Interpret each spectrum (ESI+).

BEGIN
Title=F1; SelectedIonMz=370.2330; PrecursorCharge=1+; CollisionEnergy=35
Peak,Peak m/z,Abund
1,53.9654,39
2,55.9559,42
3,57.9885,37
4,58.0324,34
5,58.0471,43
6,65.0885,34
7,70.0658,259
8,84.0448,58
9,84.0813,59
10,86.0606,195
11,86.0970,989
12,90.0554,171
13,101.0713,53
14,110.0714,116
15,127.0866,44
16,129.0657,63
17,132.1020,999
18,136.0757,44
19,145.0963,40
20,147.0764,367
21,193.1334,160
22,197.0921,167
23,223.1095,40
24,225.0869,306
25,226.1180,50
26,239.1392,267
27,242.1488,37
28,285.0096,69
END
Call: Main product ions: 239.1392 C12H19N2O3+, 225.0869 C10H13N2O4+, 147.0764 C5H11N2O3+, 132.1020 C6H14NO2+, 86.0970 C5H12N+, 70.0658 C4H8N+. Best ion formula, uncertain: C18H32N3O5+. RT 5.5 min.

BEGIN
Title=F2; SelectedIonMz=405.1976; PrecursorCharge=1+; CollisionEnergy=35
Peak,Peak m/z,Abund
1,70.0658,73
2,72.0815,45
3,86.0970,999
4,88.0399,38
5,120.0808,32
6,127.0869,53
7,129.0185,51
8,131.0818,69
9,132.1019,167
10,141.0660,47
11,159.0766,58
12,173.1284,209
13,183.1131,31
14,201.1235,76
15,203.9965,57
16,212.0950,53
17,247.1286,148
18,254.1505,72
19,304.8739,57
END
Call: Peaks explained: 247.1286 C10H19N2O5+, 173.1284 C8H17N2O2+, 132.1019 C6H14NO2+, 86.0970 C5H12N+. Ion C16H29N4O8+, likely [M+H]+ of C16H28N4O8; structure open. RT 5.5 min.

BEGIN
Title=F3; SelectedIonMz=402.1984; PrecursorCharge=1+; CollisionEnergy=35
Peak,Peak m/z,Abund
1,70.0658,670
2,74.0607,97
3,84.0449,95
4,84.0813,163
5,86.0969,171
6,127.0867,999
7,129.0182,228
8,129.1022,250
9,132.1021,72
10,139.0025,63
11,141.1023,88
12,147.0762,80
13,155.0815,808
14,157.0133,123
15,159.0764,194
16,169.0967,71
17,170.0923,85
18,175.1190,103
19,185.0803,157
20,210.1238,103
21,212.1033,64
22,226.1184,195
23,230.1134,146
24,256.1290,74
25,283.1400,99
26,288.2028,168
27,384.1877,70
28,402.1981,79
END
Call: Peaks explained: 155.0815 C7H11N2O2+, 127.0867 C6H11N2O+. Ion C16H28N5O7+, likely [M+H]+ of C16H27N5O7; structure open. Class: Polypeptides. RT 5.5 min.

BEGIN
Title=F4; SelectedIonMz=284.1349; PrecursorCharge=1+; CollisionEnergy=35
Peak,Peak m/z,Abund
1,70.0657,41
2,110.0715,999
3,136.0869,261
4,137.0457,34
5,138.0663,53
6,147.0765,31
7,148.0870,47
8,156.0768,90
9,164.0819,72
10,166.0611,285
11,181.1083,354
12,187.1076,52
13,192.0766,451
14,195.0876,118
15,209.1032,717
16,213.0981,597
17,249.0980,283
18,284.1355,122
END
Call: Main product ions: 213.0981 C8H13N4O3+, 209.1032 C9H13N4O2+, 192.0766 C9H10N3O2+, 181.1083 C8H13N4O+, 166.0611 C7H8N3O2+, 110.0715 C5H8N3+. [M+H]+ of C11H17N5O4; a weak lead is CC(N)C(=O)NC(Cc1cnc[nH]1)C(=O)NCC(=O)O or something close to it. Class: Polypeptides. RT 5.5 min.
Chance of each structure for C11H17N5O4 [M+H]+: 0.63 CC(N)C(=O)NC(Cc1cnc[nH]1)C(=O)NCC(=O)O; 0.37 none of these

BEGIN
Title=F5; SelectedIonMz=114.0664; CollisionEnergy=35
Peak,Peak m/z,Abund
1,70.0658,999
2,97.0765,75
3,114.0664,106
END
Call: Ion C4H8N3O+, likely [M+H]+ of C4H7N3O; structure open. RT 5.5 min.

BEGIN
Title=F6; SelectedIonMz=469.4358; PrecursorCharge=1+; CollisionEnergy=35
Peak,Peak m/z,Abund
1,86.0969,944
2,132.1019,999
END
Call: Main product ions: 132.1019 C6H14NO2+, 86.0969 C5H12N+. Best ion formula, uncertain: C28H57N2O3+. Class: Carboxylic acids and derivatives. RT 5.5 min.

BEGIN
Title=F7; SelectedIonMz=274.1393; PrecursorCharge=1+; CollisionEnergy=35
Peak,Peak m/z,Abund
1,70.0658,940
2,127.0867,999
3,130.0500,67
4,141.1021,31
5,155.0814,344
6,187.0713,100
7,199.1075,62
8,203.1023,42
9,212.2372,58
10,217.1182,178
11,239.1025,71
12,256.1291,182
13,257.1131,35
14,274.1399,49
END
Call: [M+H]+ of C11H19N3O5; a weak lead is Gly-Pro-Thr, CC(O)C(NC(=O)C1CCCN1C(=O)CN)C(=O)O or something close to it. Class: Polypeptides. RT 5.5 min.
Chance of each structure for C11H19N3O5 [M+H]+: 0.38 Gly-Pro-Thr, CC(O)C(NC(=O)C1CCCN1C(=O)CN)C(=O)O; 0.62 none of these

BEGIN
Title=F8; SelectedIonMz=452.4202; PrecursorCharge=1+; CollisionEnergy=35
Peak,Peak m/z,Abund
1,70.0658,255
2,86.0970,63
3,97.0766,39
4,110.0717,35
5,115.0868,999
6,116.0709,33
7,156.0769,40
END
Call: Fragments: 115.0868 C5H11N2O+, 86.0970 C5H12N+, 70.0658 C4H8N+. Best ion formula, uncertain: C27H54N3O2+. RT 5.5 min.
Chance of each structure for C27H53N3O2 [M+H]+: 0.11 CCCCCCCCC=CCCCCCCCCCCCC(=O)NC(CCCN)C(N)=O (in silico); 0.05 CCCCCCCCC=CCCCCCCCCCCCC(=O)NC(=O)C(N)CCCN (in silico); 0.84 none of these

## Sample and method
Organism: Bacteroides thetaiotaomicron
MS platform: Thermo Q-Exactive HF
Strain: ATCC 29148
Material: microbial cells
Time: 24 h
Treatment: 13C-labelled inulin tracer
Method: HILIC-HRMS
Sample metadata: sample source: Bacteroides thetaiotaomicron cells
Study: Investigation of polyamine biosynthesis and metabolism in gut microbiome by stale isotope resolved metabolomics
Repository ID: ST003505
